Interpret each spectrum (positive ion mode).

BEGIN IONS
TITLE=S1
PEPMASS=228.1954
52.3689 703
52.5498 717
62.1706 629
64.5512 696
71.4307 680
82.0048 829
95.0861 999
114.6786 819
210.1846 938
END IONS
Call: Ion formula C13H26NO2+; adduct and structure open. Much of the strong signal is not assigned to this ion. Elutes at 1901 s. Collision energy 53.

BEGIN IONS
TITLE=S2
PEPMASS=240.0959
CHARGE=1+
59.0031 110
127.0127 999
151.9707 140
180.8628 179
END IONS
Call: Ion formula C13H17ClNO+; adduct and structure open. The selected precursor is its M+2 isotope peak. Elutes at 1900 s. Collision energy 53.

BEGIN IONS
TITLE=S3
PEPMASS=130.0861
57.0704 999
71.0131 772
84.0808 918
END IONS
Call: C6H12NO2+; most likely C6H11NO2 as [M+H]+. No structure assigned. Confidence 0.71. Elutes at 1900 s. Collision energy 53.
Fragment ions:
- 84.0808: C5H10N+
- 71.0131: C3H3O2+
- 57.0704: C4H9+

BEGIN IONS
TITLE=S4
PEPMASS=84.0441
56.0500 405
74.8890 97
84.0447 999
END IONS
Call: C4H6NO+; most likely C4H5NO as [M+H]+. No structure assigned. Confidence 0.88. The spectrum may be mixed. Elutes at 1894 s. Collision energy 53.
Fragment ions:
- 84.0447: precursor
- 56.0500: C3H6N+

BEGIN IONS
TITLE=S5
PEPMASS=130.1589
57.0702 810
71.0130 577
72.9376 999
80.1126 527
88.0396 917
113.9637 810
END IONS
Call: Ion formula C8H20N+; adduct and structure open. Much of the strong signal is not assigned to this ion. The spectrum may be mixed. Elutes at 1897 s. Collision energy 53.

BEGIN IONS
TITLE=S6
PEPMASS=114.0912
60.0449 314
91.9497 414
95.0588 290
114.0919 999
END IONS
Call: Best ion formula, uncertain: C6H12NO+. Elutes at 1897 s. Collision energy 53.

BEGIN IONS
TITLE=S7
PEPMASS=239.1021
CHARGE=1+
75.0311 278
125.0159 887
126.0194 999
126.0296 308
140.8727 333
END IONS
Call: Best ion formula, uncertain: C11H15N2O4+. A better scan would help confirm this. Much of the strong signal is not assigned to this ion. Elutes at 1897 s. Collision energy 53.

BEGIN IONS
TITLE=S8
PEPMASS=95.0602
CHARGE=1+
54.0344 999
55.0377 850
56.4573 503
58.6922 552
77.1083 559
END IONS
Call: Ion formula C5H7N2+; adduct and structure open. Much of the strong signal is not assigned to this ion. Elutes at 1897 s. Collision energy 53.

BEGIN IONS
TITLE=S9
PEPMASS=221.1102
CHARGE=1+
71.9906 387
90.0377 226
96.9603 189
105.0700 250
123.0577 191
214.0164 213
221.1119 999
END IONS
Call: Tentatively Xylazine, Cc1cccc(C)c1NC1=NCCCS1 (C12H16N2S, [M+H]+). Confidence 0.64. Elutes at 1894 s. Collision energy 53.
Structure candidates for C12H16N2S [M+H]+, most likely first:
- Xylazine, Cc1cccc(C)c1NC1=NCCCS1, p=0.64
- not listed, p=0.36
Fragment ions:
- 221.1119: precursor
- 105.0700: C8H9+
- 90.0377: C3H8NS+
- 71.9906: C2H2NS+

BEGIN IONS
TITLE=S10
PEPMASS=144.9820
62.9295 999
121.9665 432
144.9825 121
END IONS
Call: Reads as inorganic or metal-containing ion. Confidence 0.80. Elutes at 1900 s. Collision energy 53.

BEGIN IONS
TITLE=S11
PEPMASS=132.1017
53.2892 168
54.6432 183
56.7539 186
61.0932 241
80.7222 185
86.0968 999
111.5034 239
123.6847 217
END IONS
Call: Ion formula C6H14NO2+; adduct and structure open. A better scan would help confirm this. Much of the strong signal is not assigned to this ion. Elutes at 1897 s. Collision energy 53.

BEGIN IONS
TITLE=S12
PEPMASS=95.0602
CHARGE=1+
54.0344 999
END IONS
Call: Ion formula C5H7N2+; adduct and structure open. Confidence 0.97. Elutes at 1896 s. Collision energy 53.
Fragment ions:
- 54.0344: C3H4N+

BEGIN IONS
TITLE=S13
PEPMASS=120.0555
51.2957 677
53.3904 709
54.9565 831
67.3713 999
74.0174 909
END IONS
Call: Best ion formula, uncertain: C6H6N3+. A better scan would help confirm this. Much of the strong signal is not assigned to this ion. Elutes at 1897 s. Collision energy 53.

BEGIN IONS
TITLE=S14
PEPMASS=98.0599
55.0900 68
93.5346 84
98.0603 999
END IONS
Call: Ion formula C5H8NO+; adduct and structure open. A better scan would help confirm this. Elutes at 1893 s. Collision energy 53.

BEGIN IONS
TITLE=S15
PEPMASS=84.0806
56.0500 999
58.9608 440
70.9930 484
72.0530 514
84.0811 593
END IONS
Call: C5H10N+; most likely C5H9N as [M+H]+. No structure assigned. The spectrum may be mixed. Elutes at 1900 s. Collision energy 53.

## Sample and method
Organism or sample type: Rattus norvegicus
Acquired on: Thermo Q Exactive Orbitrap
Preparation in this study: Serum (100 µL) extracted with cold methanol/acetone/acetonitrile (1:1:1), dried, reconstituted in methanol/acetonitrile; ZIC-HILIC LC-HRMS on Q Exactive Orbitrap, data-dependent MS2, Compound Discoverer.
Sample metadata: treatment: fluoxetine; material: serum; dose: 15 mg/kg/day; time: 3 weeks treatment; health: control (group housed)
Project: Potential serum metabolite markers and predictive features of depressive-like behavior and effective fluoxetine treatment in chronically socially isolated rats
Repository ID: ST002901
